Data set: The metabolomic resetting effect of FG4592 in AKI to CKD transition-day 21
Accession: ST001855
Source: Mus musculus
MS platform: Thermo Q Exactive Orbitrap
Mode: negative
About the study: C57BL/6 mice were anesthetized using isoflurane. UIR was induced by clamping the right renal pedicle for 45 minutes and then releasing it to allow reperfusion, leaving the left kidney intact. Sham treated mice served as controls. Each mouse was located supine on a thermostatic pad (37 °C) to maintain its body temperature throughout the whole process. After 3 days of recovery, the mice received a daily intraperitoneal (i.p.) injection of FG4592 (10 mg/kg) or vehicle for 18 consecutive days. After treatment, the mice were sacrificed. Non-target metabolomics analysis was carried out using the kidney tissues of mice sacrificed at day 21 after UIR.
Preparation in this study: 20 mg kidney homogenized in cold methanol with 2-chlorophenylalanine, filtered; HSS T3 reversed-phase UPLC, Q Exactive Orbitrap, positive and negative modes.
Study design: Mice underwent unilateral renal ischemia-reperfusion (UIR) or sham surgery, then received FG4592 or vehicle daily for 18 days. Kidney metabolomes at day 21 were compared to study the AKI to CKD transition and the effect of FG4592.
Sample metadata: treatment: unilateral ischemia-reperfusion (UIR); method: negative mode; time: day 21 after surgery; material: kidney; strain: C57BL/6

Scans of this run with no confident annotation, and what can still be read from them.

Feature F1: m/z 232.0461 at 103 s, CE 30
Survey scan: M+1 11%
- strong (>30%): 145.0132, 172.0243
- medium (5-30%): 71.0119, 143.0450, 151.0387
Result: Tentative composition C8H11ClN3O3-. Another ion of the same compound would help confirm this. Much of the strong signal is not assigned to this ion.

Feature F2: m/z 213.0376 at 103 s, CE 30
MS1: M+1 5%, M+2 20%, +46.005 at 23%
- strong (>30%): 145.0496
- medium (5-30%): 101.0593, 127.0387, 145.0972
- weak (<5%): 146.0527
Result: Tentative composition C7H10NaO6-. Another ion of the same compound would help confirm this.
Fragment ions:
- 101.0593 C5H9O2-
- 127.0387 C6H7O3- loss of CH3NaO3
- 145.0496 C6H9O4- loss of CHNaO2

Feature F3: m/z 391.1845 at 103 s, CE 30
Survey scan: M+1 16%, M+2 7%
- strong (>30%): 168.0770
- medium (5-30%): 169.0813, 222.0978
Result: Candidate ion formulas, none certain: C20H27N2O6- (score 0.29, explains 100%). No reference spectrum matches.
